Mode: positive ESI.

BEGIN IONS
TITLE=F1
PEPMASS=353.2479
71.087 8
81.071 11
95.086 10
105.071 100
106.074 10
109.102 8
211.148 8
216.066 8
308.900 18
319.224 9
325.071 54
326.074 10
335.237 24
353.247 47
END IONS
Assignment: Best ion formula, uncertain: C24H33O2+. Observed at 14.2 min.
Annotated peaks: 71.087 C5H11+; 81.071 C6H9+; 95.086 C7H11+; 105.071 C8H9+; 109.102 C8H13+; 211.148 C16H19+; 335.237 C24H31O+ (H2O lost); 353.247 C24H33O2+ (precursor)

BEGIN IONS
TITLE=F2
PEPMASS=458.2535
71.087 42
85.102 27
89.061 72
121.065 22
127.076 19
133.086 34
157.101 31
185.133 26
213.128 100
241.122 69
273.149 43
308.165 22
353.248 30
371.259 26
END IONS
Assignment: Best ion formula, uncertain: C26H36NO6+. Observed at 14.3 min.
Annotated peaks: 71.087 C5H11+; 85.102 C6H13+; 121.065 C8H9O+; 127.076 C7H11O2+; 157.101 C12H13+; 185.133 C14H17+; 213.128 C15H17O+; 241.122 C16H17O2+; 273.149 C17H21O3+; 308.165 C20H22NO2+; 353.248 C24H33O2+; 371.259 C24H35O3+ (C2HNO3 lost)

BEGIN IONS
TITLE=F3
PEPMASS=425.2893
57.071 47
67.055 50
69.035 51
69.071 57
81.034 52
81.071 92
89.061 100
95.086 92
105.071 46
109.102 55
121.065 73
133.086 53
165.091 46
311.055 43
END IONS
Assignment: Likely formula C24H40O6 ([M+H]+, ion C24H41O6+). Observed at 14.2 min.
Annotated peaks: 57.071 C4H9+; 67.055 C5H7+; 69.035 C4H5O+; 69.071 C5H9+; 81.034 C5H5O+; 81.071 C6H9+; 95.086 C7H11+; 105.071 C8H9+; 109.102 C8H13+; 121.065 C8H9O+; 165.091 C10H13O2+

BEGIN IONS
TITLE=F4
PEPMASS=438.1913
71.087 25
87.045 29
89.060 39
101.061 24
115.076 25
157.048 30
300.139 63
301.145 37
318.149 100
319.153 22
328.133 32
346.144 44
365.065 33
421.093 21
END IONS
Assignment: Best ion formula, uncertain: C25H28NO6+. Observed at 14.1 min.
Annotated peaks: 71.087 C5H11+; 87.045 C4H7O2+; 101.061 C5H9O2+; 115.076 C6H11O2+; 300.139 C21H18NO+; 301.145 C18H21O4+; 318.149 C21H20NO2+; 328.133 C22H18NO2+; 346.144 C22H20NO3+ (C3H8O3 lost)
Chance of each structure for C25H27NO6 [M+H]+: COC(=O)C1=C(C)N(c2ccc(OC)cc2)C(C)=C(C(=O)OC)C1c1ccc(OC)cc1: 0.14; none of these: 0.86

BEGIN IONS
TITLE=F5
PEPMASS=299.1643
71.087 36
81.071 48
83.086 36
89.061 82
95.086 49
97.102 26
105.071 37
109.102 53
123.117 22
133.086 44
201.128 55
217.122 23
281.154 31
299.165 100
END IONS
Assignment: Likely formula C19H22O3 ([M+H]+, ion C19H23O3+). Observed at 14.3 min.
Annotated peaks: 71.087 C5H11+; 81.071 C6H9+; 83.086 C6H11+; 95.086 C7H11+; 97.102 C7H13+; 105.071 C8H9+; 109.102 C8H13+; 123.117 C9H15+; 201.128 C14H17O+ (C5H6O2 lost); 217.122 C14H17O2+ (C5H6O lost); 281.154 C19H21O2+ (H2O lost); 299.165 C19H23O3+ (precursor)

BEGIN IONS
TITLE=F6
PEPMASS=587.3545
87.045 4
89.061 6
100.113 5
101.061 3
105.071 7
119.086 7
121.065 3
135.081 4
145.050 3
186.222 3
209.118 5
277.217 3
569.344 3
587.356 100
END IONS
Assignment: Fragments with one fitting formula: 121.065 C8H9O+, 119.086 C9H11+, 105.071 C8H9+, 101.061 C5H9O2+, 100.113 C6H14N+, 89.061 C4H9O2+, 87.045 C4H7O2+. Ranked ion formulas (unconfirmed): C29H51N2O10+ (score 0.48, explains 90%). Observed at 14.2 min.

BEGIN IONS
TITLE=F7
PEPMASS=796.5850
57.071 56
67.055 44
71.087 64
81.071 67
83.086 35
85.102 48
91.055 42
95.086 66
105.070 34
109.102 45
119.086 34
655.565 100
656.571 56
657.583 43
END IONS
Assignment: Ion formula C45H83NO8P+; adduct and structure open. Class: Glycerophospholipids. Observed at 14.3 min.
Annotated peaks: 57.071 C4H9+; 67.055 C5H7+; 71.087 C5H11+; 81.071 C6H9+; 83.086 C6H11+; 85.102 C6H13+; 91.055 C7H7+; 95.086 C7H11+; 105.070 C8H9+; 109.102 C8H13+; 119.086 C9H11+; 657.583 C43H77O4+

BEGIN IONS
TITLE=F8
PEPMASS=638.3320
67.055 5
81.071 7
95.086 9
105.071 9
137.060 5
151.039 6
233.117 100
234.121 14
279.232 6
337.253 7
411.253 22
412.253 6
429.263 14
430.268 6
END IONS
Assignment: Fragments with one fitting formula: 105.071 C8H9+, 95.086 C7H11+, 81.071 C6H9+, 67.055 C5H7+. Ranked ion formulas (unconfirmed): C36H48NO9+ (score 0.37, explains 89%). Observed at 14.2 min.

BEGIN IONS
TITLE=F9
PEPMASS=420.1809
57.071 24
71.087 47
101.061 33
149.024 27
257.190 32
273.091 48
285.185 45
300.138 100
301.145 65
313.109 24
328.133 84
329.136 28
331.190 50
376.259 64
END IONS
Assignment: Likely formula C25H25NO5 ([M+H]+, ion C25H26NO5+). Observed at 14.1 min.
Annotated peaks: 57.071 C4H9+; 71.087 C5H11+; 101.061 C5H9O2+; 149.024 C8H5O3+; 273.091 C19H13O2+; 300.138 C21H18NO+; 301.145 C18H21O4+; 313.109 C18H17O5+; 328.133 C22H18NO2+ (C3H8O3 lost)

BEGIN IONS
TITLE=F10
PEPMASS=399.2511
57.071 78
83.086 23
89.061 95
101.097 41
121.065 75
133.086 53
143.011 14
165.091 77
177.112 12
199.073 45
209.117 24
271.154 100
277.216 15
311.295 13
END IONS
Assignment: Ion formula C18H40O7P+; adduct and structure open. Observed at 14.2 min.
Annotated peaks: 57.071 C4H9+; 83.086 C6H11+; 89.061 C4H9O2+; 101.097 C6H13O+; 121.065 C8H9O+; 133.086 C6H13O3+; 143.011 C2H8O5P+; 165.091 C10H13O2+; 177.112 C8H17O4+; 199.073 C6H16O5P+; 209.117 C12H17O3+

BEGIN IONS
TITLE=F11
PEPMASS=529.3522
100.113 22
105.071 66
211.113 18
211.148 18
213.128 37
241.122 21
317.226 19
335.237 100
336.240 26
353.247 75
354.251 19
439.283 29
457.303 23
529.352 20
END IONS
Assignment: Best ion formula, uncertain: C32H49O6+. Observed at 14.2 min.
Annotated peaks: 105.071 C8H9+; 211.113 C15H15O+; 211.148 C16H19+; 213.128 C15H17O+; 241.122 C16H17O2+; 335.237 C24H31O+; 353.247 C24H33O2+; 529.352 C32H49O6+ (precursor)

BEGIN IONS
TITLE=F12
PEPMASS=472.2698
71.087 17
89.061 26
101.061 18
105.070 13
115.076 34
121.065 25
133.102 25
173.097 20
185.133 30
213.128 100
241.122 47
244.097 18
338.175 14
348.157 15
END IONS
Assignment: Best ion formula, uncertain: C27H38NO6+. Observed at 14.3 min.
Annotated peaks: 71.087 C5H11+; 101.061 C5H9O2+; 105.070 C8H9+; 115.076 C6H11O2+; 121.065 C8H9O+; 133.102 C10H13+; 173.097 C12H13O+; 185.133 C14H17+; 213.128 C15H17O+; 241.122 C16H17O2+; 244.097 C14H14NO3+; 338.175 C21H24NO3+; 348.157 C19H24O6+•

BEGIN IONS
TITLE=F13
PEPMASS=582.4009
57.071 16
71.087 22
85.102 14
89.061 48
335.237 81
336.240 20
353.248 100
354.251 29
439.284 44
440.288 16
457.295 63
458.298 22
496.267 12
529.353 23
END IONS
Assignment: Likely formula C32H52O8 ([M+NH4]+, ion C32H56NO8+). Some main peaks are unassigned, so the spectrum may be mixed. Observed at 14.2 min.

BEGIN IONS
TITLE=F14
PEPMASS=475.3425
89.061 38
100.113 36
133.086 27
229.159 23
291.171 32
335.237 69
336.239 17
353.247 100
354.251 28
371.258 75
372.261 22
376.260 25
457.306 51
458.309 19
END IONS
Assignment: Best ion formula, uncertain: C29H47O5+. Some main peaks are unassigned, so the spectrum may be mixed. Observed at 14.2 min.

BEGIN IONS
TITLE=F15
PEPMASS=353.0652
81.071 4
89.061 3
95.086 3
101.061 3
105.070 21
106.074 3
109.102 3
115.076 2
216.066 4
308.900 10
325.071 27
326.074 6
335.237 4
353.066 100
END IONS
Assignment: Precursor loses CO to 325.071. Fragments with one fitting formula: 115.076 C6H11O2+, 109.102 C8H13+, 105.070 C8H9+, 101.061 C5H9O2+, 95.086 C7H11+, 89.061 C4H9O2+, 81.071 C6H9+. Observed at 14.3 min.

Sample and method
Sample origin: Fusarium fujikuroi
Acquired on: Q Exactive
Medium: low-nitrogen ICI medium (6 mM NH4NO3)
Treatment: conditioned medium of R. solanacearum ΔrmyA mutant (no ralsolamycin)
Material: culture extract
Data set: Fusarium
